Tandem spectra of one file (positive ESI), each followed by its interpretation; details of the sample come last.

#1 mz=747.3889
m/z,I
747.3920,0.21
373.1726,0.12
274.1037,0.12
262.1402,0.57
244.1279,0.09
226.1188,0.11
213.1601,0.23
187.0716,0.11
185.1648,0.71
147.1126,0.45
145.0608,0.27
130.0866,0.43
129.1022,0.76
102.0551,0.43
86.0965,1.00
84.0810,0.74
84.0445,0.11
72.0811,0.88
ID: [M+H]+ of C31H54N8O13; a weak lead is CC(C)CC(NC(=O)C(N)C(C)C)C(=O)NC(CO)C(=O)NCC(=O)NC(CCC(=O)O)C(=O)NC(CC(=O)O)C(=O)NC(CCCCN)C(=O)O or something close to it. It comes off at 0.4 min.
Possible structures for C31H54N8O13 [M+H]+ (probability): CC(C)CC(NC(=O)C(N)C(C)C)C(=O)NC(CO)C(=O)NCC(=O)NC(CCC(=O)O)C(=O)NC(CC(=O)O)C(=O)NC(CCCCN)C(=O)O, p=33%; other, p=67%
Peak assignments: 72.0811 C4H10N+; 84.0445 C4H6NO+; 84.0810 C5H10N+; 86.0965 C5H12N+; 102.0551 C4H8NO2+; 130.0866 C6H12NO2+; 145.0608 C5H9N2O3+; 147.1126 C6H15N2O2+; 185.1648 C10H21N2O+; 187.0716 C7H11N2O4+; 213.1601 C11H21N2O2+; 226.1188 C10H16N3O3+; 747.3920 C31H55N8O13+ precursor

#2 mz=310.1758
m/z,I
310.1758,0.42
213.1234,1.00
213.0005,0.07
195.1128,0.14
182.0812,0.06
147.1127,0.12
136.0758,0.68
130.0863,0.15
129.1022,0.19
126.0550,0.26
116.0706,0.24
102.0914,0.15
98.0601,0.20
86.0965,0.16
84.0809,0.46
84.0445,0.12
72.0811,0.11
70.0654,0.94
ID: [M+H]+ of C15H23N3O4; probably Pro-Pro-Pro, O=C(O)C1CCCN1C(=O)C1CCCN1C(=O)C1CCCN1 or a near isomer. Likely class: Polypeptides. It comes off at 0.4 min.
Possible structures for C15H23N3O4 [M+H]+ (probability): Pro-Pro-Pro, O=C(O)C1CCCN1C(=O)C1CCCN1C(=O)C1CCCN1, p=71%; other, p=29%
Peak assignments: 70.0654 C4H8N+; 72.0811 C4H10N+; 84.0445 C4H6NO+; 84.0809 C5H10N+; 86.0965 C5H12N+; 98.0601 C5H8NO+; 102.0914 C5H12NO+; 116.0706 C5H10NO2+ loss of C10H14N2O2; 126.0550 C6H8NO2+ loss of C9H16N2O2; 130.0863 C6H12NO2+ loss of C9H12N2O2; 136.0758 C8H10NO+ loss of C7H14N2O3; 147.1127 C6H15N2O2+ loss of C9H9NO2; 182.0812 C9H12NO3+ loss of C6H12N2O; 195.1128 C10H15N2O2+ loss of C5H9NO2; 213.1234 C10H17N2O3+ loss of C5H7NO; 310.1758 C15H24N3O4+ precursor

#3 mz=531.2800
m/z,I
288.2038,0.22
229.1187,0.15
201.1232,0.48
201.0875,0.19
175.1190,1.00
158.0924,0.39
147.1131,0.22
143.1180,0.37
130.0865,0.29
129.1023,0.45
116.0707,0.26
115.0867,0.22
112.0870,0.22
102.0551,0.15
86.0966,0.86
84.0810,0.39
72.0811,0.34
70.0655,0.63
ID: Fragments with one fitting formula: 158.0924 C6H12N3O2+, 147.1131 C6H15N2O2+, 143.1180 C7H15N2O+, 130.0865 C6H12NO2+, 116.0707 C5H10NO2+, 115.0867 C5H11N2O+, 112.0870 C5H10N3+, 102.0551 C4H8NO2+, 86.0966 C5H12N+, 84.0810 C5H10N+, 72.0811 C4H10N+, 70.0655 C4H8N+. It comes off at 0.4 min.

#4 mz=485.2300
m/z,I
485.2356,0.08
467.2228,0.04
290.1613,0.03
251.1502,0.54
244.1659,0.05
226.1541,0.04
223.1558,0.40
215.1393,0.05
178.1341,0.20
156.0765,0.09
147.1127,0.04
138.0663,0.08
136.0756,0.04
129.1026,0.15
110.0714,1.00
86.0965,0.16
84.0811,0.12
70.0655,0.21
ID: Tentative composition C18H34N6NaO8+. Another ion of the same compound would help confirm this. It comes off at 0.4 min.
Peak assignments: 70.0655 C4H8N+; 84.0811 C5H10N+; 86.0965 C5H12N+; 110.0714 C5H8N3+; 136.0756 C8H10NO+; 138.0663 C6H8N3O+; 147.1127 C6H15N2O2+; 156.0765 C6H10N3O2+; 178.1341 C10H16N3+; 215.1393 C10H19N2O3+; 223.1558 C11H19N4O+; 244.1659 C11H22N3O3+; 467.2228 C18H32N6NaO7+ loss of H2O; 485.2356 C18H34N6NaO8+ precursor

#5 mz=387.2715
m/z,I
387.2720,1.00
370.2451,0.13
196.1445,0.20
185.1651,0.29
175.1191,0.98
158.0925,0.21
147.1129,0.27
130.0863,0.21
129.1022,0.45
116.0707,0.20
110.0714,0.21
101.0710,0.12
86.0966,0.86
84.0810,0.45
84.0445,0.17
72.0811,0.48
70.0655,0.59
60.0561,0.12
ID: [M+H]+ of C17H34N6O4; a weak lead is isoleucylvalylarginine, CCC(C)C(N)C(=O)NC(C(=O)NC(CCCN=C(N)N)C(=O)O)C(C)C or something close to it. Likely class: Polypeptides. It comes off at 0.4 min.
Possible structures for C17H34N6O4 [M+H]+ (probability): isoleucylvalylarginine, CCC(C)C(N)C(=O)NC(C(=O)NC(CCCN=C(N)N)C(=O)O)C(C)C, p=19%; leucylvalylarginine, CC(C)CC(N)C(=O)NC(C(=O)NC(CCCNC(=N)N)C(=O)O)C(C)C, p=8%; valylleucylarginine, CC(C)CC(NC(=O)C(N)C(C)C)C(=O)NC(CCCN=C(N)N)C(=O)O, p=5%; VIR, CCC(C)C(NC(=O)C(N)C(C)C)C(=O)NC(CCCN=C(N)N)C(=O)O, p=5%; other, p=63%
Peak assignments: 70.0655 C4H8N+; 72.0811 C4H10N+; 84.0445 C4H6NO+; 84.0810 C5H10N+; 86.0966 C5H12N+; 101.0710 C4H9N2O+; 110.0714 C5H8N3+; 116.0707 C5H10NO2+; 130.0863 C6H12NO2+; 147.1129 C6H15N2O2+; 158.0925 C6H12N3O2+; 175.1191 C6H15N4O2+; 185.1651 C10H21N2O+; 196.1445 C10H18N3O+ loss of C7H17N3O3; 370.2451 C17H32N5O4+ loss of NH3; 387.2720 C17H35N6O4+ precursor

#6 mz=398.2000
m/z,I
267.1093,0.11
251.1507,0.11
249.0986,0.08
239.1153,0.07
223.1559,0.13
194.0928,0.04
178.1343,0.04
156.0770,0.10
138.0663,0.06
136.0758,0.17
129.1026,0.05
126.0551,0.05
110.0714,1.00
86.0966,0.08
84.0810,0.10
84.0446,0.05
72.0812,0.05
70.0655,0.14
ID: Fragments with one fitting formula: 138.0663 C6H8N3O+, 136.0758 C8H10NO+, 110.0714 C5H8N3+, 86.0966 C5H12N+, 84.0810 C5H10N+, 72.0812 C4H10N+, 70.0655 C4H8N+. It comes off at 0.4 min.

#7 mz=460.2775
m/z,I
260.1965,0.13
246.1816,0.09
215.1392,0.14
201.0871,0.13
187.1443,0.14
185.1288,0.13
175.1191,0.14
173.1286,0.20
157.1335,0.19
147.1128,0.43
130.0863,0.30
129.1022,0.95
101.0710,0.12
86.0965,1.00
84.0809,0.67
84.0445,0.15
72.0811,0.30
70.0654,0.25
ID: Likely formula C20H37N5O7 ([M+H]+, ion C20H38N5O7+). It comes off at 0.4 min.
Peak assignments: 70.0654 C4H8N+; 72.0811 C4H10N+; 84.0445 C4H6NO+; 84.0809 C5H10N+; 86.0965 C5H12N+; 101.0710 C4H9N2O+; 130.0863 C6H12NO2+; 147.1128 C6H15N2O2+; 157.1335 C8H17N2O+; 173.1286 C8H17N2O2+; 175.1191 C6H15N4O2+; 185.1288 C9H17N2O2+; 187.1443 C9H19N2O2+; 201.0871 C8H13N2O4+; 215.1392 C10H19N2O3+; 246.1816 C11H24N3O3+; 260.1965 C12H26N3O3+

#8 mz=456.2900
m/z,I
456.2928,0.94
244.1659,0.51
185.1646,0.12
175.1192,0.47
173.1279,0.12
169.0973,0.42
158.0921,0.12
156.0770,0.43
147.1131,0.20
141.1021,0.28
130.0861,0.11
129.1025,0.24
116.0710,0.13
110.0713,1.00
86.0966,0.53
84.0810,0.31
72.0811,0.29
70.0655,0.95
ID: Fragments with one fitting formula: 169.0973 C8H13N2O2+, 158.0921 C6H12N3O2+, 156.0770 C6H10N3O2+, 147.1131 C6H15N2O2+, 116.0710 C5H10NO2+, 110.0713 C5H8N3+, 86.0966 C5H12N+, 84.0810 C5H10N+, 72.0811 C4H10N+, 70.0655 C4H8N+. It comes off at 0.4 min.

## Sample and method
Organism: Mus musculus
Mass spectrometer: Q Exactive
Extract: methanol-water (1:1)
Method: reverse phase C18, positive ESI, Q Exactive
Title: ABX 3D Mouse Plates 1-16
Keywords: 3DMouse
Repository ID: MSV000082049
